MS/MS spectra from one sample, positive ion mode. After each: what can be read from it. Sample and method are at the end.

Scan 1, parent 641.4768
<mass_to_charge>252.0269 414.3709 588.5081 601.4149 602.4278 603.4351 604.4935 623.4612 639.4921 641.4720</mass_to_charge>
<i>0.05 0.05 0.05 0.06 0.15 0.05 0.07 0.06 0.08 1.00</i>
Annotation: Best ion formula, uncertain: C40H65O6+. This scan alone may not settle the call. RT 12.0 min.

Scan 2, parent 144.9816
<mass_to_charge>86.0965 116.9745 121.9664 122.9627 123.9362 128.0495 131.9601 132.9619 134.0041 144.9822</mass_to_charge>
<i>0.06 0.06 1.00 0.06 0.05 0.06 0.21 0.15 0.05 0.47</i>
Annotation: Reads as inorganic or metal-containing ion. RT 12.0 min.

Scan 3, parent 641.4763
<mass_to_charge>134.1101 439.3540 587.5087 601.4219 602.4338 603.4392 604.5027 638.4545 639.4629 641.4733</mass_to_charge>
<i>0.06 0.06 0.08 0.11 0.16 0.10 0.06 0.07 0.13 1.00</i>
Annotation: Best ion formula, uncertain: C40H65O6+. This scan alone may not settle the call. RT 12.0 min.

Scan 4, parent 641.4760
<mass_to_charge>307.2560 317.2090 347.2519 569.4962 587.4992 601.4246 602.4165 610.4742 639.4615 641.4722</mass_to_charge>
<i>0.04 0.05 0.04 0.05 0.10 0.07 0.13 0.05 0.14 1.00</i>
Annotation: Best ion formula, uncertain: C40H65O6+. RT 12.1 min.

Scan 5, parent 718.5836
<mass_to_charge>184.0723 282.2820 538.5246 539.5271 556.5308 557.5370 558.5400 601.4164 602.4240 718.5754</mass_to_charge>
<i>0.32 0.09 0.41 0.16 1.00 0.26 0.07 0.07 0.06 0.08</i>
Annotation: Losses from the precursor: C6H10O5 to 556.5308, C6H12O6 to 538.5246. No confident formula. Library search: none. RT 12.1 min.

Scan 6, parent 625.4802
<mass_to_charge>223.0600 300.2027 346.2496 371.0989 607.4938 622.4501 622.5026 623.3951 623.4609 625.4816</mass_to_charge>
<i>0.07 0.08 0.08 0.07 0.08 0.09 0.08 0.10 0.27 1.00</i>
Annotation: Best ion formula, uncertain: C40H65O5+. This scan alone may not settle the call. RT 12.1 min.

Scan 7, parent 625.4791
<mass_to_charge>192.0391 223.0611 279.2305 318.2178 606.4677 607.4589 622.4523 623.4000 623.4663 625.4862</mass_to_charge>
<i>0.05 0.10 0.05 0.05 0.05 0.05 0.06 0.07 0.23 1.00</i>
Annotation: Best ion formula, uncertain: C40H65O5+. This scan alone may not settle the call. RT 12.1 min.

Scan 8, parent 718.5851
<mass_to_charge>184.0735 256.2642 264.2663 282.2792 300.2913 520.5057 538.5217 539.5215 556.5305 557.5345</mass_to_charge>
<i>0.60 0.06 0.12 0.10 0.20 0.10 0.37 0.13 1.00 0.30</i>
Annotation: Losses from the precursor: C6H10O5 to 556.5305, C6H12O6 to 538.5217. Formula candidates: C40H80NO9+, score 0.13; C39H81N3O6P+, score 0.09. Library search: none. RT 12.1 min.

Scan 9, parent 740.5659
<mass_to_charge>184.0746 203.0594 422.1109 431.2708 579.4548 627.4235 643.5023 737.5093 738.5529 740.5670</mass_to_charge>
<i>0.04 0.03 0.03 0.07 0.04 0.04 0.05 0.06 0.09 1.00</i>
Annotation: No confident formula. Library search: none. RT 12.1 min.

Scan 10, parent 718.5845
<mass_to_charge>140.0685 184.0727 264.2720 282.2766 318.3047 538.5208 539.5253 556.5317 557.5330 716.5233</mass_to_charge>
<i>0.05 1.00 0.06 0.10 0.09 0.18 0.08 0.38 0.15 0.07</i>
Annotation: Losses from the precursor: C6H10O5 to 556.5317, C6H12O6 to 538.5208. No confident formula. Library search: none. RT 12.2 min.

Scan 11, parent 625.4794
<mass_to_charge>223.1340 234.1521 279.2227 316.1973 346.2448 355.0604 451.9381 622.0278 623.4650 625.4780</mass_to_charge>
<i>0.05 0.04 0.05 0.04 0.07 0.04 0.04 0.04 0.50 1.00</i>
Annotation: Ion formula C38H66NaO5+; adduct and structure open. Another ion of the same compound would help confirm this. RT 12.2 min.

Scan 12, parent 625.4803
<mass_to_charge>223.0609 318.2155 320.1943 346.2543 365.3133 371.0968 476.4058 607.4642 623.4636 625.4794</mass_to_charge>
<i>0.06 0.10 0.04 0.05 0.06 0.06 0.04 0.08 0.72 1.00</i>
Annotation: Ion formula C38H66NaO5+; adduct and structure open. Another ion of the same compound would help confirm this. RT 12.2 min.

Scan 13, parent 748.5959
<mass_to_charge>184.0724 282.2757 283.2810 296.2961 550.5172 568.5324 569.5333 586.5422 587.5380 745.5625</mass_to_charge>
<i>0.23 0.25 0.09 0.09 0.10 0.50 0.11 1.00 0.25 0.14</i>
<ann>"" "C18H36NO+" "" "C19H38NO+" "C35H68NO3+" "C35H70NO4+" "" "C35H72NO5+" "C39H71O3+" ""</ann>
Annotation: Likely formula C41H81NO10 ([M+H]+, ion C41H82NO10+). RT 12.2 min.

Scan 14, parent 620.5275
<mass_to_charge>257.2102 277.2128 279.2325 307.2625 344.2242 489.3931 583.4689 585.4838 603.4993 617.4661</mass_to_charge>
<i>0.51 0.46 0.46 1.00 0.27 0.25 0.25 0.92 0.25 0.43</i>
<ann>"C15H29O3+" "" "C18H31O2+" "C20H35O2+" "" "C31H53O4+" "" "C38H65O4+" "C38H67O5+" ""</ann>
Annotation: Best ion formula, uncertain: C38H70NO5+. Another ion of the same compound would help confirm this. RT 12.3 min.

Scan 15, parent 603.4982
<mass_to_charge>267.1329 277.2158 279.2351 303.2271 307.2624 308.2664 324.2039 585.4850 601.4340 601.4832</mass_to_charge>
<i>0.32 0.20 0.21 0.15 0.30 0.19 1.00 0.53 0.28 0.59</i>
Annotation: Best ion formula, uncertain: C38H67O5+. RT 12.3 min.

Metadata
Source: Mus musculus
MS platform: maXis
Sample: health: NASH, obesity; genotype: wild type; extract: ethanol-water (9:1); antibiotics: none; material: feces; treatment: high-fat diet; method: reverse phase C18, ESI positive, maXis Impact HD; strain: C57Bl/6; time: 6 months
Study: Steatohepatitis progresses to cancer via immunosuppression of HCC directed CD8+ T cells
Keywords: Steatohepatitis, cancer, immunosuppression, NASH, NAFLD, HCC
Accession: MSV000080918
